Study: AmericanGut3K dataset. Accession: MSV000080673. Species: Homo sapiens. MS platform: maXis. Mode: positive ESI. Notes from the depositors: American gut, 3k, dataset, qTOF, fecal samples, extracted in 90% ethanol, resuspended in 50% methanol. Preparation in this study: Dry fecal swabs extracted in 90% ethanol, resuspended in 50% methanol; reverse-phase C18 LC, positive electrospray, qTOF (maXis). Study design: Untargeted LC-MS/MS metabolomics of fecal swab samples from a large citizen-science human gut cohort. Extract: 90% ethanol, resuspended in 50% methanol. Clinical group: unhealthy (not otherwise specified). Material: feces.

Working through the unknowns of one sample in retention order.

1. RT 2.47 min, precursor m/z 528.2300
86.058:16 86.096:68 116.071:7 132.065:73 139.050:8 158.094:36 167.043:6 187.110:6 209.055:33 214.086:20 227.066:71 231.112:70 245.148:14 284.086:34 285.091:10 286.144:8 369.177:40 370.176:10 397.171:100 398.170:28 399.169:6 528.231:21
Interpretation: Fragments with one fitting formula: 132.065 C5H10NO3+, 116.071 C5H10NO2+, 86.096 C5H12N+, 86.058 C4H8NO+. Commonly read as 86.096 (leucine or isoleucine immonium), though other structures fit. No formula scored well. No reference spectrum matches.

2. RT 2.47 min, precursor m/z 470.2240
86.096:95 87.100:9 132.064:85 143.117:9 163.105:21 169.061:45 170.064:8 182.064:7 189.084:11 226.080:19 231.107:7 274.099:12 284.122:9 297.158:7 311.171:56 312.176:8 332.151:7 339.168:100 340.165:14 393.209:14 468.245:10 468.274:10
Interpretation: Tentative composition C20H32N5O8+.
Chance of each structure for C20H31N5O8 [M+H]+: CC(C)CC(NC(=O)CNC(=O)CNC(=O)C1CCC(=O)N1)C(=O)N1CC(O)CC1C(=O)O (in silico) 13% | something else 87%
Assigned peaks: m/z 86.096 C5H12N+ | m/z 132.064 C5H10NO3+ | m/z 143.117 C7H15N2O+ | m/z 169.061 C7H9N2O3+ | m/z 182.064 C5H12NO6+ | m/z 226.080 C9H12N3O4+ | m/z 231.107 C8H15N4O4+ | m/z 284.122 C12H18N3O5+ (C8H14N2O3 lost) | m/z 297.158 C18H21N2O2+ (C2H11N3O6 lost) | m/z 340.165 C19H22N3O3+ (CH10N2O5 lost) | m/z 393.209 C19H29N4O5+ (CH3NO3 lost)

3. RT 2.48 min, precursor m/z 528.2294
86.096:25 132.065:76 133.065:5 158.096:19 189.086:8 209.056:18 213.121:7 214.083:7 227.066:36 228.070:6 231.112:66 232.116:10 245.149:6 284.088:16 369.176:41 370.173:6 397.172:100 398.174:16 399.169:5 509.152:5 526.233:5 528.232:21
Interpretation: Fragments with one fitting formula: 158.096 C11H12N+, 132.065 C5H10NO3+, 86.096 C5H12N+. Commonly read as 86.096 (leucine or isoleucine immonium), though other structures fit. No formula scored well. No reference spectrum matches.

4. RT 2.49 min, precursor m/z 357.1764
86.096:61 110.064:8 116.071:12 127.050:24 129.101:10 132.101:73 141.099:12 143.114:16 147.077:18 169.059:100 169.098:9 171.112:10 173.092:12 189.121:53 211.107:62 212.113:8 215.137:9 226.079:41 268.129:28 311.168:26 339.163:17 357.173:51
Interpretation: Tentative composition C15H25N4O6+.
Assigned peaks: m/z 86.096 C5H12N+ | m/z 116.071 C5H10NO2+ | m/z 127.050 C5H7N2O2+ | m/z 129.101 C6H13N2O+ | m/z 132.101 C6H14NO2+ | m/z 147.077 C5H11N2O3+ | m/z 169.059 C7H9N2O3+ (C8H16N2O3 lost) | m/z 171.112 C8H15N2O2+ (C7H10N2O4 lost) | m/z 173.092 C7H13N2O3+ (C8H12N2O3 lost) | m/z 189.121 C8H17N2O3+ (C7H8N2O3 lost) | m/z 211.107 C10H15N2O3+ (C5H10N2O3 lost) | m/z 212.113 C7H18NO6+ (C8H7N3 lost) | m/z 215.137 C10H19N2O3+ (C5H6N2O3 lost) | m/z 226.079 C9H12N3O4+ (C6H13NO2 lost) | m/z 311.168 C14H23N4O4+ (CH2O2 lost) | m/z 339.163 C15H23N4O5+ (H2O lost) | m/z 357.173 C15H25N4O6+ precursor

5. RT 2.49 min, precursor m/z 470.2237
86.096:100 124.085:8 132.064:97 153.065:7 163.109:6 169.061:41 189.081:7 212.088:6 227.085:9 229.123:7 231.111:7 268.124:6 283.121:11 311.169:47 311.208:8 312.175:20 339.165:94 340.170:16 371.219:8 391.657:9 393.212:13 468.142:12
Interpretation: C20H32N5O8+; most likely C20H31N5O8 as [M+H]+. No structure assigned.
Chance of each structure for C20H31N5O8 [M+H]+: CC(C)CC(NC(=O)CNC(=O)CNC(=O)C1CCC(=O)N1)C(=O)N1CC(O)CC1C(=O)O (in silico) 13% | CCC(C)C(NC(=O)C(CC(N)=O)NC(=O)C1CCC(=O)N1)C(=O)N1CC(O)CC1C(=O)O (in silico) 5% | something else 82%
Assigned peaks: m/z 86.096 C5H12N+ | m/z 132.064 C5H10NO3+ | m/z 153.065 C7H9N2O2+ | m/z 169.061 C7H9N2O3+ | m/z 231.111 C13H15N2O2+ | m/z 268.124 C7H18N5O6+ | m/z 311.208 C15H27N4O3+ (C5H5NO5 lost) | m/z 339.165 C15H23N4O5+ (C5H9NO3 lost) | m/z 371.219 C18H31N2O6+ (C2HN3O2 lost) | m/z 393.212 C19H29N4O5+ (CH3NO3 lost)

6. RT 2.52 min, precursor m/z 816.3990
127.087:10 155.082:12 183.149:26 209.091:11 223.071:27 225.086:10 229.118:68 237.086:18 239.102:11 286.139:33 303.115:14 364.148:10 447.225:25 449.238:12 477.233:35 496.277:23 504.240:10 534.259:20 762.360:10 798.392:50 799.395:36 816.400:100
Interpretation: Tentative composition C35H58N7O15+.
Chance of each structure for C35H57N7O15 [M+H]+: O=C(CCC(C(=O)O)N1CCN(C(CCC(=O)NCC(O)CO)C(=O)O)Cc2cccc(n2)CN(C(CCC(=O)NCC(O)CO)C(=O)O)CC1)NCC(O)CO 46% | something else 54%
Assigned peaks: m/z 155.082 C7H11N2O2+ | m/z 183.149 C10H19N2O+ | m/z 209.091 C10H13N2O3+ | m/z 762.360 C35H52N7O12+ (3 H2O lost) | m/z 816.400 C35H58N7O15+ precursor

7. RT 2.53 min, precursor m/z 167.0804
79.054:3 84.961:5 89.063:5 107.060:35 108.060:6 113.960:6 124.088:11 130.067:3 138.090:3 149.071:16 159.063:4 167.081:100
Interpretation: C8H11N2O2+; most likely C8H10N2O2 as [M+H]+. No structure assigned. A better scan would help confirm this.
Assigned peaks: m/z 79.054 C6H7+ (C2H4N2O2 lost) | m/z 107.060 C6H7N2+ (C2H4O2 lost) | m/z 149.071 C8H9N2O+ (H2O lost) | m/z 167.081 C8H11N2O2+ precursor

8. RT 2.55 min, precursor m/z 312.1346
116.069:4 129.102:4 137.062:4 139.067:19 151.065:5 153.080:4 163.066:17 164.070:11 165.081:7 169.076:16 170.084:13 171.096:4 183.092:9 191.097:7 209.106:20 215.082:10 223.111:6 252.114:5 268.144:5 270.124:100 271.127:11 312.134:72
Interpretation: [M+H]+ of C14H18FN3O4, probably CC(=O)NCC1CN(c2ccc(NCCO)c(F)c2)C(=O)O1.
Chance of each structure for C14H18FN3O4 [M+H]+: CC(=O)NCC1CN(c2ccc(NCCO)c(F)c2)C(=O)O1 75% | something else 25%
Assigned peaks: m/z 139.067 C7H8FN2+ (C7H11NO4 lost) | m/z 151.065 C8H8FN2+ (C6H11NO4 lost) | m/z 153.080 C8H10FN2+ (C6H9NO4 lost) | m/z 163.066 C9H8FN2+ (C5H11NO4 lost) | m/z 165.081 C9H10FN2+ (C5H9NO4 lost) | m/z 183.092 C9H12FN2O+ (C5H7NO3 lost) | m/z 191.097 C11H12FN2+ (C3H7NO4 lost) | m/z 209.106 C11H14FN2O+ (C3H5NO3 lost) | m/z 215.082 C9H12FN2O3+ (C5H7NO lost) | m/z 223.111 C13H16FO2+ (CH3N3O2 lost) | m/z 252.114 C12H15FN3O2+ (C2H4O2 lost) | m/z 268.144 C13H19FN3O2+ (CO2 lost) | m/z 270.124 C12H17FN3O3+ (C2H2O lost) | m/z 312.134 C14H19FN3O4+ precursor

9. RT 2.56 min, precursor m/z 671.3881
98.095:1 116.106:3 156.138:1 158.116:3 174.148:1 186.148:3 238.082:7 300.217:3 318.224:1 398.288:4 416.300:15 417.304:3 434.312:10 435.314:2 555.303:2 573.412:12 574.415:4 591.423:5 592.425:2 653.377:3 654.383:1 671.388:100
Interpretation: Mass differences fit H2O to 653.377, H3PO4 to 573.412. Fragments with one fitting formula: 98.095 C6H12N+. No formula scored well. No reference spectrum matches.

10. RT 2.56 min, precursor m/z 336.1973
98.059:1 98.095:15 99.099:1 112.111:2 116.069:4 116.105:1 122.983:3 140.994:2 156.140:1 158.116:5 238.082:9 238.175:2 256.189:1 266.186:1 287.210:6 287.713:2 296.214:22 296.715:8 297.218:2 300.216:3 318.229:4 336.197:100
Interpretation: Fragments with one fitting formula: 116.069 C5H10NO2+, 112.111 C7H14N+, 98.095 C6H12N+. No formula scored well. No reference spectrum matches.

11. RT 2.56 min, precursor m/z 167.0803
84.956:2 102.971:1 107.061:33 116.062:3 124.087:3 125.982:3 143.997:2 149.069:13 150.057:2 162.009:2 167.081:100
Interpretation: Tentative composition C8H11N2O2+. A better scan would help confirm this.
Assigned peaks: m/z 107.061 C6H7N2+ (C2H4O2 lost) | m/z 149.069 C8H9N2O+ (H2O lost) | m/z 167.081 C8H11N2O2+ precursor

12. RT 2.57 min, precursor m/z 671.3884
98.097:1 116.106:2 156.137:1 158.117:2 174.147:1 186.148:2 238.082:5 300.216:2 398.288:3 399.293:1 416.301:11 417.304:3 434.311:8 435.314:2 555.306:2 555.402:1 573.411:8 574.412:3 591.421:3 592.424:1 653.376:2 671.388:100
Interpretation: Mass differences fit H2O to 653.376, H3PO4 to 573.411. Fragments with one fitting formula: 98.097 C6H12N+. No formula scored well. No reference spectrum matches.

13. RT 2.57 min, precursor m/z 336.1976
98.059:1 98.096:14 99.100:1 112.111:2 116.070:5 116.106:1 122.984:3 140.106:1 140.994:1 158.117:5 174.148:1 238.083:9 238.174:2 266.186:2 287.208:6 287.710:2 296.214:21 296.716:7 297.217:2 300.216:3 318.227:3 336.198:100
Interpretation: Tentative composition C15H30NO7+. This ion alone may not settle the call.

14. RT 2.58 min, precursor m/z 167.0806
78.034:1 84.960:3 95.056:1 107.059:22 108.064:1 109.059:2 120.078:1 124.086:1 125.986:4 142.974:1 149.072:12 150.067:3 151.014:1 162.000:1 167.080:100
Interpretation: Tentative composition C8H11N2O2+. A better scan would help confirm this.
Assigned peaks: m/z 78.034 C5H4N+ (C3H7NO2 lost) | m/z 107.059 C6H7N2+ (C2H4O2 lost) | m/z 167.080 C8H11N2O2+ precursor

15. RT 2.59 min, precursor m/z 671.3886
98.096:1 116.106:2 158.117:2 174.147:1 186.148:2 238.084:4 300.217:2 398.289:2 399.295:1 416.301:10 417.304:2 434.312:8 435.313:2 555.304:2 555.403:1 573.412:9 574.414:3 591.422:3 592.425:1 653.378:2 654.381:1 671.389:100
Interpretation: Mass differences fit H2O to 653.378, H3PO4 to 573.412. Fragments with one fitting formula: 98.096 C6H12N+. No formula scored well. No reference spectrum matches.

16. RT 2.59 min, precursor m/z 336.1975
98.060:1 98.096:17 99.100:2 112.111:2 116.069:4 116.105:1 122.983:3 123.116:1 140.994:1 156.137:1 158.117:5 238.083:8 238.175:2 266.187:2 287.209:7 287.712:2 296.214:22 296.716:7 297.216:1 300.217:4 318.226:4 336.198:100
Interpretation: Fragments with one fitting formula: 123.116 C9H15+, 116.069 C5H10NO2+, 112.111 C7H14N+, 98.096 C6H12N+. No formula scored well. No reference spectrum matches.

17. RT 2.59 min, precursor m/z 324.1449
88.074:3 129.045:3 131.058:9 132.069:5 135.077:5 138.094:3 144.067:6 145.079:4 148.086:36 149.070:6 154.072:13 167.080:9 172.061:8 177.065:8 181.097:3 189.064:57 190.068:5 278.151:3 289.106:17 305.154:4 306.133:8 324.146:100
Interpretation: [M+H]+ of C17H17N5O2; a weak lead is Cn1c(CNc2ccc(C(=N)N)cc2)nc2cc(C(=O)O)ccc21 or something close to it.
Chance of each structure for C17H17N5O2 [M+H]+: Cn1c(CNc2ccc(C(=N)N)cc2)nc2cc(C(=O)O)ccc21 43% | something else 57%
Assigned peaks: m/z 88.074 C4H10NO+ | m/z 129.045 C8H5N2+ (C9H13N3O2 lost) | m/z 148.086 C8H10N3+ (C9H8N2O2 lost) | m/z 149.070 C8H9N2O+ (C9H9N3O lost) | m/z 154.072 C5H8N5O+ (C12H10O lost) | m/z 167.080 C8H11N2O2+ (C9H7N3 lost) | m/z 172.061 C8H6N5+ (C9H12O2 lost) | m/z 177.065 C9H9N2O2+ (C8H9N3 lost) | m/z 181.097 C9H13N2O2+ (C8H5N3 lost) | m/z 189.064 C10H9N2O2+ (C7H9N3 lost) | m/z 289.106 C17H13N4O+ (H2O + NH3 lost) | m/z 306.133 C17H16N5O+ (H2O lost) | m/z 324.146 C17H18N5O2+ precursor

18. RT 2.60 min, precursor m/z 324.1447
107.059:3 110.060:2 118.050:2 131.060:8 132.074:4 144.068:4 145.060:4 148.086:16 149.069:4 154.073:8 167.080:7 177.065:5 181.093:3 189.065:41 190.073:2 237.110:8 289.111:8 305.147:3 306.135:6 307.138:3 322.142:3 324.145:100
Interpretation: [M+H]+ of C17H17N5O2; a weak lead is Cn1c(CNc2ccc(C(=N)N)cc2)nc2cc(C(=O)O)ccc21 or something close to it.
Chance of each structure for C17H17N5O2 [M+H]+: Cn1c(CNc2ccc(C(=N)N)cc2)nc2cc(C(=O)O)ccc21 43% | something else 57%
Assigned peaks: m/z 107.059 C6H7N2+ | m/z 110.060 C6H8NO+ | m/z 131.060 C8H7N2+ (C9H11N3O2 lost) | m/z 148.086 C8H10N3+ (C9H8N2O2 lost) | m/z 167.080 C8H11N2O2+ (C9H7N3 lost) | m/z 177.065 C9H9N2O2+ (C8H9N3 lost) | m/z 189.065 C10H9N2O2+ (C7H9N3 lost) | m/z 306.135 C17H16N5O+ (H2O lost) | m/z 324.145 C17H18N5O2+ precursor

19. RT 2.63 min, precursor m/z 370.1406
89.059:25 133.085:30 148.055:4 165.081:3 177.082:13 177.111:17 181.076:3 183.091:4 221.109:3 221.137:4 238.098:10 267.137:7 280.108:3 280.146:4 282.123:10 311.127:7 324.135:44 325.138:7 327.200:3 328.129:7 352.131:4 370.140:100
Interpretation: [M+H]+ of C16H20FN3O6, probably CC(=O)NCC1CN(c2ccc(N(CCO)CC(=O)O)c(F)c2)C(=O)O1. Class: Carboxylic acids and derivatives.
Chance of each structure for C16H20FN3O6 [M+H]+: CC(=O)NCC1CN(c2ccc(N(CCO)CC(=O)O)c(F)c2)C(=O)O1 76% | something else 24%
Assigned peaks: m/z 89.059 C4H9O2+ | m/z 133.085 C6H13O3+ | m/z 148.055 C9H7FN+ | m/z 165.081 C9H10FN2+ | m/z 177.082 C10H10FN2+ (C6H11NO6 lost) | m/z 177.111 C8H17O4+ (C8H4FN3O2 lost) | m/z 221.109 C12H14FN2O+ (C4H7NO5 lost) | m/z 238.098 C11H13FN3O2+ (C5H8O4 lost) | m/z 267.137 C15H20FO3+ (CHN3O3 lost) | m/z 280.146 C14H19FN3O2+ (C2H2O4 lost) | m/z 324.135 C15H19FN3O4+ (CH2O2 lost) | m/z 328.129 C14H19FN3O5+ (C2H2O lost) | m/z 352.131 C16H19FN3O5+ (H2O lost) | m/z 370.140 C16H21FN3O6+ precursor

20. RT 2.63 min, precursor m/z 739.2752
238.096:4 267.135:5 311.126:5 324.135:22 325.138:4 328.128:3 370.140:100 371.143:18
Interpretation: Tentatively CC(=O)NCC1CN(c2ccc(N(CCO)CC(=O)O)c(F)c2)C(=O)O1 (C16H20FN3O6, [2M+H]+). This ion alone may not settle the call.

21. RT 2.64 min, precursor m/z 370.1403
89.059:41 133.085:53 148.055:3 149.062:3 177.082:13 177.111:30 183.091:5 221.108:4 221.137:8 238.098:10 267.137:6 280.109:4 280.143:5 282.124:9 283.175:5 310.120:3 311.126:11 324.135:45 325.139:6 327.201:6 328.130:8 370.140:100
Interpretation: [M+H]+ of C16H20FN3O6, probably CC(=O)NCC1CN(c2ccc(N(CCO)CC(=O)O)c(F)c2)C(=O)O1. Class: Carboxylic acids and derivatives.
Chance of each structure for C16H20FN3O6 [M+H]+: CC(=O)NCC1CN(c2ccc(N(CCO)CC(=O)O)c(F)c2)C(=O)O1 75% | something else 25%
Assigned peaks: m/z 89.059 C4H9O2+ | m/z 133.085 C6H13O3+ | m/z 148.055 C9H7FN+ | m/z 177.082 C10H10FN2+ (C6H11NO6 lost) | m/z 177.111 C8H17O4+ (C8H4FN3O2 lost) | m/z 238.098 C11H13FN3O2+ (C5H8O4 lost) | m/z 267.137 C15H20FO3+ (CHN3O3 lost) | m/z 280.143 C14H19FN3O2+ (C2H2O4 lost) | m/z 310.120 C14H17FN3O4+ (C2H4O2 lost) | m/z 324.135 C15H19FN3O4+ (CH2O2 lost) | m/z 328.130 C14H19FN3O5+ (C2H2O lost) | m/z 370.140 C16H21FN3O6+ precursor

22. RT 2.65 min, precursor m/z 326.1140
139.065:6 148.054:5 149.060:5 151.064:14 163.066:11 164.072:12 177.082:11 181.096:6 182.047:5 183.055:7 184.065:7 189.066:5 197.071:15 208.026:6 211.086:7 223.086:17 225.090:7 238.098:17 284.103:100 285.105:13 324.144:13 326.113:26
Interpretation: Tentatively CC(=O)NCC1CN(c2ccc(NCC(=O)O)c(F)c2)C(=O)O1 (C14H16FN3O5, [M+H]+).
Chance of each structure for C14H16FN3O5 [M+H]+: CC(=O)NCC1CN(c2ccc(NCC(=O)O)c(F)c2)C(=O)O1 70% | something else 30%
Assigned peaks: m/z 139.065 C7H8FN2+ (C7H9NO5 lost) | m/z 148.054 C9H7FN+ (C5H10N2O5 lost) | m/z 151.064 C8H8FN2+ (C6H9NO5 lost) | m/z 163.066 C9H8FN2+ (C5H9NO5 lost) | m/z 177.082 C10H10FN2+ (C4H7NO5 lost) | m/z 197.071 C9H10FN2O2+ (C5H7NO3 lost) | m/z 223.086 C11H12FN2O2+ (C3H5NO3 lost) | m/z 225.090 C12H14FO3+ (C2H3N3O2 lost) | m/z 284.103 C12H15FN3O4+ (C2H2O lost) | m/z 326.113 C14H17FN3O5+ precursor
